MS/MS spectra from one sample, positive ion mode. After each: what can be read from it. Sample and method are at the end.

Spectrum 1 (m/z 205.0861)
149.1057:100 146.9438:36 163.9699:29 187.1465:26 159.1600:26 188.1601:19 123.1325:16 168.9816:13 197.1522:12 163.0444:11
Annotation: Tentative composition C12H13O3+. A better scan would help confirm this. Some main peaks are unassigned, so the spectrum may be mixed. Retention time: 0.6 min.

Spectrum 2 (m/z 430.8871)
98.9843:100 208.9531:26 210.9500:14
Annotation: Reads as inorganic or metal-containing ion. Retention time: 0.1 min.

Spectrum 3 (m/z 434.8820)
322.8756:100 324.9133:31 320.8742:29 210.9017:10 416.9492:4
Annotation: Reads as inorganic or metal-containing ion. Retention time: 1.6 min.

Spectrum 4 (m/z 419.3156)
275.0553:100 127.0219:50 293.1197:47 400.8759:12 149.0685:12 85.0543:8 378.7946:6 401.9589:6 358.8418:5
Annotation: Tentative composition C26H43O4+. A better scan would help confirm this. Some main peaks are unassigned, so the spectrum may be mixed. Retention time: 1.3 min.

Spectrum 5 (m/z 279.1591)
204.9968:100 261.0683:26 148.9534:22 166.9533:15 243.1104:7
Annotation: Ion formula C16H23O4+; adduct and structure open. A better scan would help confirm this. Some main peaks are unassigned, so the spectrum may be mixed. Retention time: 0.3 min.

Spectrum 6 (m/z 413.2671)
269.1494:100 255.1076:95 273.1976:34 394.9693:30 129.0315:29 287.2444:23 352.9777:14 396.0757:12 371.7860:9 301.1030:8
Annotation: Ion formula C24H38NaO4+; adduct and structure open. A better scan would help confirm this. Some main peaks are unassigned, so the spectrum may be mixed. Retention time: 0.9 min.

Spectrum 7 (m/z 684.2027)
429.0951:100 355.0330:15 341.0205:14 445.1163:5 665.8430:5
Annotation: Reads as siloxane background ion. A better scan would help confirm this. Retention time: 1.5 min.

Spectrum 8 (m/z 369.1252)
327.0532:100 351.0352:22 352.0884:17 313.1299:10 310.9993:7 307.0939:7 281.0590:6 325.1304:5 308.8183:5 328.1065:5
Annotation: Tentative composition C21H22O4P+. A better scan would help confirm this. Some main peaks are unassigned, so the spectrum may be mixed. Retention time: 0.9 min.

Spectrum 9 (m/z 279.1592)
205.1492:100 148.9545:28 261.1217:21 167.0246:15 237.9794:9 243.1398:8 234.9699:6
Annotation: Ion formula C16H23O4+; adduct and structure open. A better scan would help confirm this. Some main peaks are unassigned, so the spectrum may be mixed. Retention time: 1.4 min.

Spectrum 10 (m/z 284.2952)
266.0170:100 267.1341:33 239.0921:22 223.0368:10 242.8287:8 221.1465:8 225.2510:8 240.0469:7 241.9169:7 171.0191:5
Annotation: Tentative composition C18H38NO+. Some main peaks are unassigned, so the spectrum may be mixed. Retention time: 0.6 min.

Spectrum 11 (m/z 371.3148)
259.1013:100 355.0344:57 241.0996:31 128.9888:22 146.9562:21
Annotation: Ion formula C22H43O4+; adduct and structure open. A better scan would help confirm this. Some main peaks are unassigned, so the spectrum may be mixed. Retention time: 0.2 min.

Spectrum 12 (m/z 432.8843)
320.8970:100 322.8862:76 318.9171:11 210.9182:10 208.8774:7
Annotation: Reads as inorganic or metal-containing ion. A better scan would help confirm this. Retention time: 0.1 min.

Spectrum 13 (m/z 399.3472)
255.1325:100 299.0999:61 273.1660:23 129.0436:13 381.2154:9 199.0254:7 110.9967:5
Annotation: Ion formula C24H47O4+; adduct and structure open. A better scan would help confirm this. Some main peaks are unassigned, so the spectrum may be mixed. Retention time: 0.5 min.

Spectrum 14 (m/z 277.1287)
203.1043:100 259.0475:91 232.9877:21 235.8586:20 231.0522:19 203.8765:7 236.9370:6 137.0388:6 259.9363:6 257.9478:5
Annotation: Tentative composition C12H21O7+. A better scan would help confirm this. Some main peaks are unassigned, so the spectrum may be mixed. Retention time: 1.1 min.

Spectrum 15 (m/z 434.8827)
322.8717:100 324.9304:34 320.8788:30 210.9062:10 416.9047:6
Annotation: Reads as inorganic or metal-containing ion. Retention time: 0.4 min.

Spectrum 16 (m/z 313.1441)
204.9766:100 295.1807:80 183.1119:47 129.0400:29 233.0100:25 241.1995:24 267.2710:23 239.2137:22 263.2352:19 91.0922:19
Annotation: Tentative composition C19H21O4+. A better scan would help confirm this. Some main peaks are unassigned, so the spectrum may be mixed. Retention time: 1.0 min.

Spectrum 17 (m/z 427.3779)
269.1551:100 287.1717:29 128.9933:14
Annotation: Ion formula C26H51O4+; adduct and structure open. A better scan would help confirm this. Some main peaks are unassigned, so the spectrum may be mixed. Retention time: 0.3 min.

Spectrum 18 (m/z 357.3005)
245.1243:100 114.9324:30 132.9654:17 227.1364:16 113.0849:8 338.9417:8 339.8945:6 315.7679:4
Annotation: Tentative composition C21H41O4+. A better scan would help confirm this. Some main peaks are unassigned, so the spectrum may be mixed. Retention time: 1.2 min.

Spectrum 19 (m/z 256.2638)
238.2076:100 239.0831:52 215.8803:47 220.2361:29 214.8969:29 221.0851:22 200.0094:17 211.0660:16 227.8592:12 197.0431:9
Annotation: Tentative composition C16H34NO+. Some main peaks are unassigned, so the spectrum may be mixed. Retention time: 0.5 min.

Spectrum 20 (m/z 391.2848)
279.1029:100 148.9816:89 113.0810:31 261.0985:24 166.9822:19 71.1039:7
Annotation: Tentative composition C24H39O4+. A better scan would help confirm this. Some main peaks are unassigned, so the spectrum may be mixed. Retention time: 1.2 min.

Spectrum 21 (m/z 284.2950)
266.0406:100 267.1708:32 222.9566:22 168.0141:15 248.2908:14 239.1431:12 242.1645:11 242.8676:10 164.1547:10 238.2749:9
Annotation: Tentative composition C18H38NO+. Some main peaks are unassigned, so the spectrum may be mixed. Retention time: 1.6 min.

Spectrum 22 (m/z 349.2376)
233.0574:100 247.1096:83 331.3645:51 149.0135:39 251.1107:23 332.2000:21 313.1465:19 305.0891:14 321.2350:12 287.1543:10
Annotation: Tentative composition C21H33O4+. A better scan would help confirm this. Some main peaks are unassigned, so the spectrum may be mixed. Retention time: 0.7 min.

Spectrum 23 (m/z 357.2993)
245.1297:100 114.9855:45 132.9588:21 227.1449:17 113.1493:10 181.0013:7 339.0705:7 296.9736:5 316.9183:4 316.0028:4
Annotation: Tentative composition C21H41O4+. A better scan would help confirm this. Some main peaks are unassigned, so the spectrum may be mixed. Retention time: 0.1 min.

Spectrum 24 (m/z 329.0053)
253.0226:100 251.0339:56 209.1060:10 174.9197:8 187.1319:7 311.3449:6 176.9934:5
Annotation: Reads as inorganic or metal-containing ion. A better scan would help confirm this. Retention time: 1.1 min.

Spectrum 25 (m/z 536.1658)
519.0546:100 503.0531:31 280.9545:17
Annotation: Reads as siloxane background ion. A better scan would help confirm this. Retention time: 0.4 min.

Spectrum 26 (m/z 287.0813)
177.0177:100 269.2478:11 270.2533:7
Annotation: Candidate ion formulas, none certain: C10H15N4O4S+, score 0.09. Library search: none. Retention time: 0.4 min.

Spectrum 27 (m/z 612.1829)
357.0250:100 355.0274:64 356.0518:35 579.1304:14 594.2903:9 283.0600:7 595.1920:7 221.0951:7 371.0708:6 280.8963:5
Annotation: Reads as siloxane background ion. A better scan would help confirm this. Retention time: 1.6 min.

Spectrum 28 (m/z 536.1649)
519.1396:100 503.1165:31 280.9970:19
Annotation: Reads as siloxane background ion. A better scan would help confirm this. Retention time: 1.5 min.

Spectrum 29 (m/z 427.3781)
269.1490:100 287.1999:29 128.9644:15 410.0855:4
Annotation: Ion formula C26H51O4+; adduct and structure open. A better scan would help confirm this. Some main peaks are unassigned, so the spectrum may be mixed. Retention time: 1.3 min.

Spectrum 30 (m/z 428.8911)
98.9843:100 208.9530:60[C3H8Cl2O4P+] 359.0282:10 318.9219:9 341.0176:8
Annotation: Likely Tris(1,3-dichloro-2-propyl) phosphate, O=P(OC(CCl)CCl)(OC(CCl)CCl)OC(CCl)CCl or a close isomer (C9H15Cl6O4P, [M+H]+). Class: Organic phosphoric acids and derivatives. Retention time: 1.5 min.
Chance of each structure for C9H15Cl6O4P [M+H]+: 0.40 Tris(1,3-dichloro-2-propyl) phosphate, O=P(OC(CCl)CCl)(OC(CCl)CCl)OC(CCl)CCl; 0.60 not listed

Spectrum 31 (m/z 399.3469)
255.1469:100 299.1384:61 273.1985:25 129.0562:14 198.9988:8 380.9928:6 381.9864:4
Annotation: Ion formula C24H47O4+; adduct and structure open. A better scan would help confirm this. Some main peaks are unassigned, so the spectrum may be mixed. Retention time: 1.5 min.

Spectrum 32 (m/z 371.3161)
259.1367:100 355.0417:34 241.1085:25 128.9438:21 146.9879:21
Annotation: Ion formula C22H43O4+; adduct and structure open. A better scan would help confirm this. Some main peaks are unassigned, so the spectrum may be mixed. Retention time: 1.2 min.

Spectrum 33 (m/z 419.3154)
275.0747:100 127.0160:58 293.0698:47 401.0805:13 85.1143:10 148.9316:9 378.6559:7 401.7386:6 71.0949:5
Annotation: Tentative composition C26H43O4+. A better scan would help confirm this. Some main peaks are unassigned, so the spectrum may be mixed. Retention time: 0.2 min.

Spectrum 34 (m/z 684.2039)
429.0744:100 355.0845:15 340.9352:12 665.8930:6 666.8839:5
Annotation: Reads as siloxane background ion. A better scan would help confirm this. Retention time: 0.5 min.

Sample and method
Species: Homo sapiens
Mass spectrometer: LTQ Orbitrap Velos
Strain: Calu-3
Method: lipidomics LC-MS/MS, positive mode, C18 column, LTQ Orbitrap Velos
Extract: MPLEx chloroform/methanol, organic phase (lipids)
Treatment: mock infection
Time: 24 h
Material: cultured lung cells, lipid extract
Data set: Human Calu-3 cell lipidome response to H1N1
